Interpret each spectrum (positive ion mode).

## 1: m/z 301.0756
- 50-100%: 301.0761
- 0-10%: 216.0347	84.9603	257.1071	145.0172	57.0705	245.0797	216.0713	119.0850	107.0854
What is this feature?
Best ion formula, uncertain: C18H15NaOP+. This ion alone may not settle the call. The spectrum may be mixed. RT 419 s. Collision energy 40.

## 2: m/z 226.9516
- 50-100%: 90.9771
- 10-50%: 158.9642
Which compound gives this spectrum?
Probably not a sample metabolite as such: salt cluster ion, C3HO4F3Na3+. A better scan would help confirm this. RT 420 s. Collision energy 40.

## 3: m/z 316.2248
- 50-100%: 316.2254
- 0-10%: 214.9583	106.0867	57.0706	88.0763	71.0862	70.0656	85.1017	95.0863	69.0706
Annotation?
Composition C18H31NNaO2+; not identified further. This ion alone may not settle the call. RT 420 s. Collision energy 40.
Peaks: 57.0706 = C4H9+ | 69.0706 = C5H9+ | 70.0656 = C4H8N+ | 71.0862 = C5H11+ | 85.1017 = C6H13+ | 88.0763 = C4H10NO+ | 95.0863 = C7H11+ | 106.0867 = C4H12NO2+ | 316.2254 = C18H31NNaO2+ precursor

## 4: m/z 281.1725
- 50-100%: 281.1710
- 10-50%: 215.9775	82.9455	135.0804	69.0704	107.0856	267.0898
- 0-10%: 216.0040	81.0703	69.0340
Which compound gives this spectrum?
Low-mass fragments fit 81.0703 C6H9+, 69.0704 C5H9+, 69.0340 C4H5O+. No confident formula. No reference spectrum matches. The spectrum may be mixed. RT 420 s. Collision energy 40.

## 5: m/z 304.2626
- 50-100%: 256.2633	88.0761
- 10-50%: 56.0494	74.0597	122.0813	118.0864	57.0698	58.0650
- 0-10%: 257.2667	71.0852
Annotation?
Best ion formula, uncertain: C20H34NO+. This spectrum alone may not be enough to confirm it. The spectrum may be mixed. RT 420 s. Collision energy 40.

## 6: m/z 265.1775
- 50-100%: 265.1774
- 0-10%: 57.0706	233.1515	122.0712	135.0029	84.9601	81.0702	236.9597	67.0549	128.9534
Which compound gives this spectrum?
Best ion formula, uncertain: C14H26NaO3+. RT 420 s. Collision energy 40.
Peaks: 57.0706 = C4H9+ | 67.0549 = C5H7+ | 81.0702 = C6H9+ | 233.1515 = C13H22NaO2+ | 265.1774 = C14H26NaO3+ precursor

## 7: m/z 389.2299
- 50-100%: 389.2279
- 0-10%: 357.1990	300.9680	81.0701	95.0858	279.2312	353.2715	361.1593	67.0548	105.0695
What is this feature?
Low-mass fragments fit 105.0695 C8H9+, 95.0858 C7H11+, 81.0701 C6H9+, 67.0548 C5H7+. No confident formula. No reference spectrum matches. RT 420 s. Collision energy 40.

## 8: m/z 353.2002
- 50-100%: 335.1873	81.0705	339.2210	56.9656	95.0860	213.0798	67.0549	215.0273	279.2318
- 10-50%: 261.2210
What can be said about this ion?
Low-mass fragments fit 95.0860 C7H11+, 81.0705 C6H9+, 67.0549 C5H7+. No confident formula. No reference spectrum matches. The spectrum may be mixed. RT 421 s. Collision energy 40.

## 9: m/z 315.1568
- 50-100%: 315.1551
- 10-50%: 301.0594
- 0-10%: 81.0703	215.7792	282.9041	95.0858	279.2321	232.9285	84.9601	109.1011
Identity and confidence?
Low-mass fragments fit 109.1011 C8H13+, 95.0858 C7H11+, 81.0703 C6H9+. No confident formula. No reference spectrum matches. The spectrum may be mixed. RT 421 s. Collision energy 40.

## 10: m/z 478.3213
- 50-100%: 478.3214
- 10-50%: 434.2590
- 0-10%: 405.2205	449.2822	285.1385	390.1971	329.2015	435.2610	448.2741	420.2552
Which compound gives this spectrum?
Tentatively CCN=C1C=CC(=C(c2ccc(N(CC)CC)cc2)c2ccc(N(CC)CC)cc2)c2ccccc21 (C33H39N3, [M+H]+). RT 421 s. Collision energy 40.
Candidates, with the chance of each: CCN=C1C=CC(=C(c2ccc(N(CC)CC)cc2)c2ccc(N(CC)CC)cc2)c2ccccc21 as [M+H]+: 0.53 | cascade blue, CCNc1cc(C(=C2C=CC(=[N+](CC)CC)C=C2)c2ccc(N(CC)CC)cc2)cc2ccccc12 as [M]+: 0.08 | CCN=C1C=C(c2ccc(N(CC)CC)cc2)C(=Cc2ccc(N(CC)CC)cc2)c2ccccc21 as [M+H]+: 0.06 | none of these: 0.33
Peaks: 285.1385 = C20H17N2+ | 329.2015 = C23H25N2+ | 434.2590 = C30H32N3+ | 448.2741 = C31H34N3+ | 449.2822 = C31H35N3+• | 478.3214 = C33H40N3+ precursor

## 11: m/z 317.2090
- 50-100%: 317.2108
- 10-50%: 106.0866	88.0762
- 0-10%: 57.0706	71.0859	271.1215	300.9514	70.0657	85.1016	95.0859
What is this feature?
Low-mass fragments fit 106.0866 C4H12NO2+, 95.0859 C7H11+, 88.0762 C4H10NO+, 85.1016 C6H13+, 71.0859 C5H11+, 70.0657 C4H8N+, 57.0706 C4H9+. Possible markers: 70.0657 (proline immonium). No confident formula. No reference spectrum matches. The spectrum may be mixed. RT 421 s. Collision energy 40.

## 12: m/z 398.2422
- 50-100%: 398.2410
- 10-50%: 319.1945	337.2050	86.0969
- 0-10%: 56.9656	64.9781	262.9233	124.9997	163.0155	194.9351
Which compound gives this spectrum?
Low-mass fragments fit 86.0969 C5H12N+. No confident formula. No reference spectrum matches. The spectrum may be mixed. RT 421 s. Collision energy 40.

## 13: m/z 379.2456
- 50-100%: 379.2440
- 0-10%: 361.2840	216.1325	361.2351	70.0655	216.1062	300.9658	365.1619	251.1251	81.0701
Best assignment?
Neutral losses: H2O to 361.2351. Low-mass fragments fit 81.0701 C6H9+, 70.0655 C4H8N+. Possible markers: 70.0655 (proline immonium). No confident formula. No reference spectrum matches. RT 421 s. Collision energy 40.

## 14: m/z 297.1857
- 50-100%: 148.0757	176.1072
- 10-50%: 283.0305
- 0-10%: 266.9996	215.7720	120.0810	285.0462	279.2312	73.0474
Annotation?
Probably not a sample metabolite as such: magnesium adduct ion, MgC14H29N2OS+. A better scan would help confirm this. The spectrum may be mixed. RT 421 s. Collision energy 40.

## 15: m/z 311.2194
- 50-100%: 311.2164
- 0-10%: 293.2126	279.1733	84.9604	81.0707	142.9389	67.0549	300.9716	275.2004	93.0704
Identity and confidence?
Low-mass fragments fit 93.0704 C7H9+, 81.0707 C6H9+, 67.0549 C5H7+. No confident formula. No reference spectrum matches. The spectrum may be mixed. RT 422 s. Collision energy 40.

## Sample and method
Organism or sample type: Triticum aestivum
Mass spectrometer: Thermo Q Exactive HF-X Orbitrap
Material: grain
Strain: Zhoumai 22
Extract: 80% methanol
Method: positive polarity, C18
Sample: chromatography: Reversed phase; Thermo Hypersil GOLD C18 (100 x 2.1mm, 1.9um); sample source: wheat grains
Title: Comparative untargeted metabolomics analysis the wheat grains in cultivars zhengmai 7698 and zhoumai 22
